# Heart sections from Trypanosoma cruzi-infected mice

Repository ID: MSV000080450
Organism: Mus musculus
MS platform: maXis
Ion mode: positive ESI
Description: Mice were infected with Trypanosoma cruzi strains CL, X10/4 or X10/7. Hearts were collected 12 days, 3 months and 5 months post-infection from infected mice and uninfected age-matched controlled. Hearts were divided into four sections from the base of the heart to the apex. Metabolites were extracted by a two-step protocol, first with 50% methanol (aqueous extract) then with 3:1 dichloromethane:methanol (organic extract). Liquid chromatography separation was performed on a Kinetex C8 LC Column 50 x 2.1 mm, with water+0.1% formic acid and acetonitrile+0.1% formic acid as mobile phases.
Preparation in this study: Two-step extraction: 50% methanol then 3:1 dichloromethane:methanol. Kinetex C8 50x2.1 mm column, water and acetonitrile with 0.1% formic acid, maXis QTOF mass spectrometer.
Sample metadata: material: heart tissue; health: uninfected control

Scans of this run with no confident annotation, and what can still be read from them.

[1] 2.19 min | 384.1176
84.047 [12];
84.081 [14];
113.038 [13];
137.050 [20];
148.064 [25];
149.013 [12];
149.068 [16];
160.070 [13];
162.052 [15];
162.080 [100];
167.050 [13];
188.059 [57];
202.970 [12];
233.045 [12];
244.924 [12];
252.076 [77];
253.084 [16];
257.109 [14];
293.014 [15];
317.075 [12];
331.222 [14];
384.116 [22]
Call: [M+H]+ of C14H17N5O8; probably S-N6-succinyladenosine, O=C(O)CC(Nc1ncnc2c1ncn2C1OC(CO)C(O)C1O)C(=O)O or a near isomer. Likely class: Purine nucleosides. (p = 0.71).
Structure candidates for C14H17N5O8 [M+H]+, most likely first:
S-N6-succinyladenosine, O=C(O)CC(Nc1ncnc2c1ncn2C1OC(CO)C(O)C1O)C(=O)O (0.47)
not listed (0.53)
Fragment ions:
384.116 = precursor
317.075 = C10H13N4O8+
253.084 = C11H13N2O5+
113.038 = C9H5+
84.081 = C5H10N+

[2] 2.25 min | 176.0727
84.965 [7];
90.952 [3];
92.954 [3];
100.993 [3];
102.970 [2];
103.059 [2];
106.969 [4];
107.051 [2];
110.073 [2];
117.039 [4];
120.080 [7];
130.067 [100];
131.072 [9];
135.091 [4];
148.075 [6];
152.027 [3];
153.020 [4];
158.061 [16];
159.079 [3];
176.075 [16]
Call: Tentative composition C10H10NO2+. A better scan would help confirm this.

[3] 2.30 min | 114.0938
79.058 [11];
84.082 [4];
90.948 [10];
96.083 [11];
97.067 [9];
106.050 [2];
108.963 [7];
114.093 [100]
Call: Mass differences fit NH3 to 97.067, H2O to 96.083. Low-mass fragments fit 84.082 C5H10N+. No formula scored well. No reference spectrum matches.

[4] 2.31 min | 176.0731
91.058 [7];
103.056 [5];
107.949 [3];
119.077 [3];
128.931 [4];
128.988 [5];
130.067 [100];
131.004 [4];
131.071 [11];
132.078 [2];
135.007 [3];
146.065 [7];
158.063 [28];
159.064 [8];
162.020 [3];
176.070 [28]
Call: Mass differences fit H2O to 158.063, CH2O2 to 130.067. Candidate ion formulas, none certain: C7H14NO2S+ 0.89. If right, neutral C7H13NO2S, [M+H]+. Under C7H14NO2S+: fragment formulas: 158.063 C7H12NOS+, 146.065 C6H12NOS+, 130.067 C6H12NS+, 103.056 C5H11S+, 91.058 C4H11S+. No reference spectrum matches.

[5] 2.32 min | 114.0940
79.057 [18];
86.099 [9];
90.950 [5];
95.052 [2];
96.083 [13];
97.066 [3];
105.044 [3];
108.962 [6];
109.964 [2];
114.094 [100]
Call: Mass differences fit NH3 to 97.066, H2O to 96.083, CO to 86.099, H2O + NH3 to 79.057. Low-mass fragments fit 97.066 C6H9O+. No formula scored well. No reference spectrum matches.

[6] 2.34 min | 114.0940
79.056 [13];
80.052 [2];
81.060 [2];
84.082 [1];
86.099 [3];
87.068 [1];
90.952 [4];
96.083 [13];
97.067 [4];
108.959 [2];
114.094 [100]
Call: Mass differences fit NH3 to 97.067, H2O to 96.083, CO to 86.099, H2O + NH3 to 79.056. Low-mass fragments fit 84.082 C5H10N+. No formula scored well. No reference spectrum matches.

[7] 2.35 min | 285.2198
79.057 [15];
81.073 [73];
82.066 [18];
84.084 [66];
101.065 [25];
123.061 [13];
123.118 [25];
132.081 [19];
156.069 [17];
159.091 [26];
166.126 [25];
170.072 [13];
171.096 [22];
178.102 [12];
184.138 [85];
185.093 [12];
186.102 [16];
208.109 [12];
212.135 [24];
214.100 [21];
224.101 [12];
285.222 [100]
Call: Low-mass fragments fit 123.118 C9H15+, 82.066 C5H8N+. No formula scored well. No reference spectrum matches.

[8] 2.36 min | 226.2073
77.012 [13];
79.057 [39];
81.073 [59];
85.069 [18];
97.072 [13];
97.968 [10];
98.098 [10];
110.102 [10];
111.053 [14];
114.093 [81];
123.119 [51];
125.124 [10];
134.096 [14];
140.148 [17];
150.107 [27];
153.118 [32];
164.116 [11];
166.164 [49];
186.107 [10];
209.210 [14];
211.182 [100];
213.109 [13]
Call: No formula scored well. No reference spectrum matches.

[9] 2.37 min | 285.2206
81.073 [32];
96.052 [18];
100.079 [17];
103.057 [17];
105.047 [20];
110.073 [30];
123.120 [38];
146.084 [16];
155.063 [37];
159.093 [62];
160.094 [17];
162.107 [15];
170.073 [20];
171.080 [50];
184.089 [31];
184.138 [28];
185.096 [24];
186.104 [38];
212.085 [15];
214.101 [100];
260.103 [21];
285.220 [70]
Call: No formula scored well. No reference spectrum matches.

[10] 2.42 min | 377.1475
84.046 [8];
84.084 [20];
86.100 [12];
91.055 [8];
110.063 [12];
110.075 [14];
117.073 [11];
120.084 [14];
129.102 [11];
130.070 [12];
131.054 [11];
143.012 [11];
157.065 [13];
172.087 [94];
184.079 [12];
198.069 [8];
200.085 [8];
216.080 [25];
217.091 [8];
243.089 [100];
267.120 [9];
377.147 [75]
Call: [M+H]+ of C17H20N4O6; best candidate, uncertain: Riboflavin, Cc1cc2nc3c(=O)[nH]c(=O)nc-3n(CC(O)C(O)C(O)CO)c2cc1C. Likely class: Pteridines and derivatives. (p = 0.58).
Structure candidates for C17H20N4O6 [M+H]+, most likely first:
Riboflavin, Cc1cc2nc3c(=O)[nH]c(=O)nc-3n(CC(O)C(O)C(O)CO)c2cc1C (0.58)
Cc1ccc2c(nc3c(=O)[nH]c(=O)nc-3n2CC(O)C(O)C(O)CO)c1C (0.21)
not listed (0.21)
Fragment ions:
377.147 = precursor
216.080 = C16H10N+
172.087 = C10H10N3+
157.065 = C11H9O+
129.102 = C6H13N2O+
91.055 = C7H7+
84.046 = C4H6NO+

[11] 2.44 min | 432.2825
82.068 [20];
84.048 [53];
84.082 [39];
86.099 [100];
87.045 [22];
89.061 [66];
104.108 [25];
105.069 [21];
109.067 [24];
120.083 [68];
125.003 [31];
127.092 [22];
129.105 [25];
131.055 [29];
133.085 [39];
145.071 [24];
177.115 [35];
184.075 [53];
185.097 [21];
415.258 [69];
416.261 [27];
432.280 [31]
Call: Mass differences fit NH3 to 415.258. Low-mass fragments fit 109.067 C7H9O+, 104.108 C5H14NO+, 89.061 C4H9O2+, 87.045 C4H7O2+, 84.082 C5H10N+. No formula scored well. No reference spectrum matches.

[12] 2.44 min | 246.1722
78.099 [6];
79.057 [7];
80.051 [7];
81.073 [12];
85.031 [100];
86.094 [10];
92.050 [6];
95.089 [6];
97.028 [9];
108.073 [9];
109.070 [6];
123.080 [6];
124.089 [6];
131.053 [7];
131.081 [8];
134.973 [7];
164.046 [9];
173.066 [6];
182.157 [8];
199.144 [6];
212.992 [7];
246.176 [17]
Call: Composition C12H24NO4+; not identified further. A better scan would help confirm this. Much of the strong signal is not assigned to this ion.

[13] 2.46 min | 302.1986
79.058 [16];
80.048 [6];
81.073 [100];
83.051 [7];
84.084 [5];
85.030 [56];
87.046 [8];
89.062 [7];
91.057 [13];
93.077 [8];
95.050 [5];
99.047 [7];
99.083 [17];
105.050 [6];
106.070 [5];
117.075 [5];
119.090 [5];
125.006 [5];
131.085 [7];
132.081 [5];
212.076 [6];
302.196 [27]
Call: Composition C15H28NO5+; not identified further. A better scan would help confirm this. Much of the strong signal is not assigned to this ion.

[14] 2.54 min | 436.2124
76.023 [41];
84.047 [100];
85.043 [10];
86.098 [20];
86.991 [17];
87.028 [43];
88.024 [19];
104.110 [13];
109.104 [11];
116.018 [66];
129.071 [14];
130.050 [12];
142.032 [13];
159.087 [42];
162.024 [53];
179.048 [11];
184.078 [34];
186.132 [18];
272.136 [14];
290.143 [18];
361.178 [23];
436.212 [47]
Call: Ion C18H34N3O7S+, likely [M+H]+ of C18H33N3O7S; structure open. (p = 0.87).
Structure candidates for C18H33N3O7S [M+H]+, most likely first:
NC(CCC(=O)NC(CSCCCCCCCCO)C(=O)NCC(=O)O)C(=O)O (in silico) (0.06)
CCCCCC(CCO)SCC(NC(=O)CCC(N)C(=O)O)C(=O)NCC(=O)O (in silico) (0.05)
Glutamyl-S-(C8H17O)-cysteinylglycine, CCCCCCCC(O)SCC(NC(=O)CCC(N)C(=O)O)C(=O)NCC(=O)O (0.03)
not listed (0.86)
Fragment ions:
436.212 = precursor
361.178 = C16H29N2O5S+
290.143 = C13H24NO4S+
186.132 = C10H20NS+
162.024 = C5H8NO3S+
142.032 = C6H8NOS+
130.050 = C5H8NO3+
129.071 = C10H9+
116.018 = C4H6NOS+
86.991 = C3H3OS+
86.098 = C5H12N+

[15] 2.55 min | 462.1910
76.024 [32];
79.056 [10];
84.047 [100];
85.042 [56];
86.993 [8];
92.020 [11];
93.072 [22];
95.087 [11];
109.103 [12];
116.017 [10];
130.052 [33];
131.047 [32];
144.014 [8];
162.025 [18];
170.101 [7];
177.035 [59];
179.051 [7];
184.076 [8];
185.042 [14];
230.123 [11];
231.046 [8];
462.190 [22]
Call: Ion C19H32N3O8S+, likely [M+H]+ of C19H31N3O8S; structure open. Much of the strong signal is not assigned to this ion.

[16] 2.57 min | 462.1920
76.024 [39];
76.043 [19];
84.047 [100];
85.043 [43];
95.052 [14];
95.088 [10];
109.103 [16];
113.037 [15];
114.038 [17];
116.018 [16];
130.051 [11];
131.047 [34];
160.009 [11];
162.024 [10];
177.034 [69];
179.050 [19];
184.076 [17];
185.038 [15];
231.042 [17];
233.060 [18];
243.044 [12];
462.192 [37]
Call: Ion C19H32N3O8S+, likely [M+H]+ of C19H31N3O8S; structure open.

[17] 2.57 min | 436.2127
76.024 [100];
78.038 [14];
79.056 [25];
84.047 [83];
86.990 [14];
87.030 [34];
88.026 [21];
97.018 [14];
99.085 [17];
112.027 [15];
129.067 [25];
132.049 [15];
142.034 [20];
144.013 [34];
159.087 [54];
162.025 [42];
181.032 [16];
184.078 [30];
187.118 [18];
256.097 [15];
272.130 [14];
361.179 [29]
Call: Ion C18H34N3O7S+, likely [M+H]+ of C18H33N3O7S; structure open. Likely class: Carboxylic acids and derivatives. A better scan would help confirm this. (p = 0.85).
Fragment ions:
361.179 = C16H29N2O5S+
184.078 = C9H14NOS+
181.032 = C9H9O2S+
144.013 = CH6NO7+
132.049 = C5H10NOS+
129.067 = C5H9N2O2+
86.990 = C3H3OS+
78.038 = C2H8NS+

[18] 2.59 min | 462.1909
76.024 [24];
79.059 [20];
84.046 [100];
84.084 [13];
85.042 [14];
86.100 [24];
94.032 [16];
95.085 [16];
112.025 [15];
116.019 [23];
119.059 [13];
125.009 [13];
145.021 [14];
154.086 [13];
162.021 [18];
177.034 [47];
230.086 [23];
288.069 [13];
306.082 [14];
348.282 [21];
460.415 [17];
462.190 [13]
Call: Tentative composition C19H32N3O8S+. Likely class: Carboxylic acids and derivatives. A better scan would help confirm this. (p = 0.75).
Fragment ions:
462.190 = precursor
288.069 = C11H14NO8+
162.021 = C5H8NO3S+
154.086 = C8H12NO2+
125.009 = C2H5O6+
119.059 = C7H7N2+
112.025 = CH6NO5+
95.085 = C7H11+
94.032 = C2H8NOS+
84.046 = C4H6NO+

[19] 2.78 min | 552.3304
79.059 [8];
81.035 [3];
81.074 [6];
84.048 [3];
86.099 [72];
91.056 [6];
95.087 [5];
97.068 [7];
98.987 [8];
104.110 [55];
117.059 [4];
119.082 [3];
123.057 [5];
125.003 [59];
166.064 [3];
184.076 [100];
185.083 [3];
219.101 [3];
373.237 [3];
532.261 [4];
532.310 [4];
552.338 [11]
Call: Tentatively the lipid PC 18:1;O (C26H50NO9P, [M+H]+). (p = 0.72).
Fragment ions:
184.076 = C12H10NO+
95.087 = C7H11+

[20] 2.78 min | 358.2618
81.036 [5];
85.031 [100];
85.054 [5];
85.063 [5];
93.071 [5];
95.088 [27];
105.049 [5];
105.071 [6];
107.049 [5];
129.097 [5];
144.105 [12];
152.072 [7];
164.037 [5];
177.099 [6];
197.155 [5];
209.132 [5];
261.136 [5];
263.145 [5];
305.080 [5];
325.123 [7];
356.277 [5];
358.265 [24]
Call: Composition C19H36NO5+; not identified further. A better scan would help confirm this. Much of the strong signal is not assigned to this ion.

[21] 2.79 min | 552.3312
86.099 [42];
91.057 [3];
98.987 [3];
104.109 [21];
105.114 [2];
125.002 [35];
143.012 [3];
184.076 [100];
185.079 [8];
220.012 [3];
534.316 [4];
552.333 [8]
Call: Tentatively the lipid PC 18:1;O (C26H50NO9P, [M+H]+). (p = 0.74).
Fragment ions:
552.333 = precursor
534.316 = C26H49NO8P+
184.076 = C12H10NO+
125.002 = C2H6O4P+

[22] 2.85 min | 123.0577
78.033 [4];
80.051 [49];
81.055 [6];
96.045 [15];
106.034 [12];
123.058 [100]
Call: Mass differences fit HNCO to 80.051. Low-mass fragments fit 80.051 C5H6N+. No formula scored well. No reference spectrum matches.
